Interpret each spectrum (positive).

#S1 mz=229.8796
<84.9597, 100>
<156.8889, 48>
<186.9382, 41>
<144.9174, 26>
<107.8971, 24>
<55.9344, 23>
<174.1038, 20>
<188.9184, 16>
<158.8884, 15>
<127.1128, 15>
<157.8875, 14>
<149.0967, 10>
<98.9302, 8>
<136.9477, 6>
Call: Likely inorganic or metal-containing ion. Observed at 92 s.

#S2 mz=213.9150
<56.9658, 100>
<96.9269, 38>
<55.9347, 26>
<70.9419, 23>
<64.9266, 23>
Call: Likely inorganic or metal-containing ion. Observed at 92 s.

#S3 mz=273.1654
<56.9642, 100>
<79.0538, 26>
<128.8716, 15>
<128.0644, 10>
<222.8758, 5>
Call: Tentative composition C12H26NaO5+. This ion alone may not settle the call. Much of the strong signal is not assigned to this ion. Observed at 102 s.

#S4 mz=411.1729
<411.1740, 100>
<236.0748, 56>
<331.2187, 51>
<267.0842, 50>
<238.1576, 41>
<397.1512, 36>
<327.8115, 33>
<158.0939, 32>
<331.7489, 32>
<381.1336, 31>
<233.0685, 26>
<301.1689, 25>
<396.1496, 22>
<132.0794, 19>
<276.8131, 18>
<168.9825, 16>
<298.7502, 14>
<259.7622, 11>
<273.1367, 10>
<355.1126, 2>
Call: Neutral losses: SO3 to 331.2187. Tentative formulas, best first: C23H27N2O3S+ (54% of fragment height). Observed at 107 s.

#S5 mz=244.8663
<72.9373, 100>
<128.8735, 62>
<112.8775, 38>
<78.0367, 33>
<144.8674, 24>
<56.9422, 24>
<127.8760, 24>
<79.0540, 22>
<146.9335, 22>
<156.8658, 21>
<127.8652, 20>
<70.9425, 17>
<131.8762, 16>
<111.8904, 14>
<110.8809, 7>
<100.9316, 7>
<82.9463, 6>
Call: Likely inorganic or metal-containing ion. Observed at 146 s.

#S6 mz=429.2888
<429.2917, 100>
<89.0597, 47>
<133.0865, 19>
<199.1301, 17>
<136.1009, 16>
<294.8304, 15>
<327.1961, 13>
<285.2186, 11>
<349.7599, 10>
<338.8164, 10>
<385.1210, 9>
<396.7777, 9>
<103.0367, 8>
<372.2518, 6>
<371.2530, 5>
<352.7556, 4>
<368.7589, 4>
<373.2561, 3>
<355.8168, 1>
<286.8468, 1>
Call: Low-mass fragments fit 133.0865 C6H13O3+, 89.0597 C4H9O2+. Possible markers: 133.0865 (polyethylene glycol unit), 89.0597 (polyethylene glycol unit). Observed at 160 s.

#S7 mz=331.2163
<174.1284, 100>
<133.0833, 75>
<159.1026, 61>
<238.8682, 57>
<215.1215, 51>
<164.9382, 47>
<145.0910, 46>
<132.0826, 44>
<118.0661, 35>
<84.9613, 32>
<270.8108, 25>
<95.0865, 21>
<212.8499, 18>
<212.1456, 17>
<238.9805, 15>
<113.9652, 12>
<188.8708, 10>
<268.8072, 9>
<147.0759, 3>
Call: Tentative composition C23H27N2+. This scan alone may not settle the call. Much of the strong signal is not assigned to this ion. Observed at 167 s.

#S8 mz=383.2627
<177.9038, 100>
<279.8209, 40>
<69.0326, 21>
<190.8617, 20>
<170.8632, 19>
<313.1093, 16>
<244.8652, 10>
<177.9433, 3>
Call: Tentative composition C18H39O8+. This ion alone may not settle the call. Much of the strong signal is not assigned to this ion. Observed at 176 s.

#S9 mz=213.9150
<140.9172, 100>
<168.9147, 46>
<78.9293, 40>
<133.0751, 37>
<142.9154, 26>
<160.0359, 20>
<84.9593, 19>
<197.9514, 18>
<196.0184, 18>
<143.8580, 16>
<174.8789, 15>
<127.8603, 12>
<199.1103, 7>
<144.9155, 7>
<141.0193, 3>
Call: Likely inorganic or metal-containing ion. Observed at 189 s.

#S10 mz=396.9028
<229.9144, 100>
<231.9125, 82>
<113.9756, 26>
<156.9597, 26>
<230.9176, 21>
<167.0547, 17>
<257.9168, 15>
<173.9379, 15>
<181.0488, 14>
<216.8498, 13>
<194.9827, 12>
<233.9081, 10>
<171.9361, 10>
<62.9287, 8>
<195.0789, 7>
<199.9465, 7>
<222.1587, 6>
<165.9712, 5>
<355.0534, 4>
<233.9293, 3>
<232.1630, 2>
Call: Likely inorganic or metal-containing ion. Observed at 191 s.

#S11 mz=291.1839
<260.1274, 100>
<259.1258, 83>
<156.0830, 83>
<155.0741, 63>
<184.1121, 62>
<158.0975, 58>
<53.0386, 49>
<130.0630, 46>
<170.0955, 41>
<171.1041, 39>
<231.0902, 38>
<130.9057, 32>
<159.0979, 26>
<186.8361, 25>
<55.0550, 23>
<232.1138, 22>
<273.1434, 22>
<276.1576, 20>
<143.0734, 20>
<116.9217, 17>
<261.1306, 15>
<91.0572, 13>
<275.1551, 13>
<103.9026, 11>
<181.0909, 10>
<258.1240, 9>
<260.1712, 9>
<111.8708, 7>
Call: Low-mass fragments fit 55.0550 C4H7+, 53.0386 C4H5+. Observed at 193 s.

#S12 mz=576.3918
<89.0602, 100> (C4H9O2+)
<117.0914, 27> (C6H13O2+)
<133.0843, 22>
<576.3938, 21> (precursor)
<189.1465, 20>
<559.3698, 18> (C26H55O12+)
<103.0397, 18> (C4H7O3+)
<561.3080, 15>
<101.0956, 14> (C6H13O+)
<371.8580, 12>
<55.0555, 9>
<87.0435, 9> (C4H7O2+)
<534.1197, 8>
<177.1105, 8>
<145.1224, 7> (C8H17O2+)
<267.1824, 6>
<157.0846, 6>
<473.2656, 6>
<161.1172, 4>
<496.7368, 4>
<266.1733, 3>
<532.0573, 3>
<131.1064, 2>
<184.0772, 2>
Call: [M+NH4]+ of C26H54O12; best candidate, uncertain: CCCCOCCOCCOCCOCCOCCOCCOCCOCCOCCOCCOCCO. Likely class: Organooxygen compounds. Observed at 238 s.
Ranked candidates for C26H54O12 [M+NH4]+: CCCCOCCOCCOCCOCCOCCOCCOCCOCCOCCOCCOCCO, p=0.63; other, p=0.37

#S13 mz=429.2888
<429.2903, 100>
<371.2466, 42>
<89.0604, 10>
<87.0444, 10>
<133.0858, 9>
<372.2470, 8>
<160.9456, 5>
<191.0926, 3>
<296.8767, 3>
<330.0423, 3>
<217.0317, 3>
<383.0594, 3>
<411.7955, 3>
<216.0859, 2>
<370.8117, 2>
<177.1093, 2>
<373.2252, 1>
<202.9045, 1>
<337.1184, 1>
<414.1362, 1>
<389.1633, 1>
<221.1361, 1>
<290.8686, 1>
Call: Low-mass fragments fit 89.0604 C4H9O2+, 87.0444 C4H7O2+. Possible markers: 89.0604 (polyethylene glycol unit). Observed at 252 s.

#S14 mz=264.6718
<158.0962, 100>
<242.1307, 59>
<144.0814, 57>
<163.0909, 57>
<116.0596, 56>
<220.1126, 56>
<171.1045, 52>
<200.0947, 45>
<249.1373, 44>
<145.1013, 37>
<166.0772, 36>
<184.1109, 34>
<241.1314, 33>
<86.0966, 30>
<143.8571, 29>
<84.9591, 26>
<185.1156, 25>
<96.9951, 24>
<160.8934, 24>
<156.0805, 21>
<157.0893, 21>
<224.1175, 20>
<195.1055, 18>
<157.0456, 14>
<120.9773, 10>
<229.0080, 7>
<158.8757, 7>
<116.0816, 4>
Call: Not annotated. Observed at 253 s.

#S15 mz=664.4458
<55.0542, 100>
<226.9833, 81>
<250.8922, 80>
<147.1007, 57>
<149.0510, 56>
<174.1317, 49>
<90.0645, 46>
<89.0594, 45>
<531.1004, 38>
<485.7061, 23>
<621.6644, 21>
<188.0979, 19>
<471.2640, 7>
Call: Low-mass fragments fit 89.0594 C4H9O2+, 55.0542 C4H7+. Possible markers: 89.0594 (polyethylene glycol unit). Observed at 259 s.

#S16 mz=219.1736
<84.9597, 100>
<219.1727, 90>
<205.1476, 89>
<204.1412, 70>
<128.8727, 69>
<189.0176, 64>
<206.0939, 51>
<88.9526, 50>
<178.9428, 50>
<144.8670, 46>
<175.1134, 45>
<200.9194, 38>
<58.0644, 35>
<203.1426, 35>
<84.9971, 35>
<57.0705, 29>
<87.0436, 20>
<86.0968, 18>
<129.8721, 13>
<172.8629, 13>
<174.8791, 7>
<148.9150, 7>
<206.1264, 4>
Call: Low-mass fragments fit 57.0705 C4H9+. Observed at 275 s.

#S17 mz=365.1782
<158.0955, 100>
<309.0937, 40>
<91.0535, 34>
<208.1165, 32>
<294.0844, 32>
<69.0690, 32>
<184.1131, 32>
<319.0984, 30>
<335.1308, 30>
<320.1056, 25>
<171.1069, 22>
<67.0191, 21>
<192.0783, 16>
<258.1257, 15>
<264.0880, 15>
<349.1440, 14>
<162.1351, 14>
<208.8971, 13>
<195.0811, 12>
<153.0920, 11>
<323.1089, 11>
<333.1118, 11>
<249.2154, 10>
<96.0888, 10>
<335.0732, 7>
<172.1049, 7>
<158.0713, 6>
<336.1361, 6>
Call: Low-mass fragments fit 158.0713 C9H8N3+, 153.0920 C9H13O2+. Observed at 346 s.

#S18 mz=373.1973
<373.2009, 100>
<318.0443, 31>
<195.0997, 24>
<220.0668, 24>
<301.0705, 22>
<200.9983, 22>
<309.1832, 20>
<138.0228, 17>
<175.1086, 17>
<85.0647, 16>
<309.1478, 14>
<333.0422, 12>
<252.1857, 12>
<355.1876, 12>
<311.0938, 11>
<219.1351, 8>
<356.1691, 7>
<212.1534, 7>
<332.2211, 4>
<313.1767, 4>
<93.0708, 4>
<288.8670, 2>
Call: Ion C20H30NaO5+, likely [M+Na]+ of C20H30O5; structure open. Observed at 393 s.

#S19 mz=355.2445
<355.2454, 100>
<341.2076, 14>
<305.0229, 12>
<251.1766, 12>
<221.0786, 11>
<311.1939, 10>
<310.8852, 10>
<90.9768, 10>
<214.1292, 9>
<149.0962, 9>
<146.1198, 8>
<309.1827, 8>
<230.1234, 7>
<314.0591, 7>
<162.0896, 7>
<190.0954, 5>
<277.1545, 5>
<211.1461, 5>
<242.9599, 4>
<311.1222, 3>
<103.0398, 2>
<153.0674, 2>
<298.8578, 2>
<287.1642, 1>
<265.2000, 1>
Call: Low-mass fragments fit 149.0962 C10H13O+, 103.0398 C4H7O3+. Observed at 394 s.

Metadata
Organism or sample type: Tolypocladium inflatum
MS platform: 6545 Q-TOF LC/MS
Preparation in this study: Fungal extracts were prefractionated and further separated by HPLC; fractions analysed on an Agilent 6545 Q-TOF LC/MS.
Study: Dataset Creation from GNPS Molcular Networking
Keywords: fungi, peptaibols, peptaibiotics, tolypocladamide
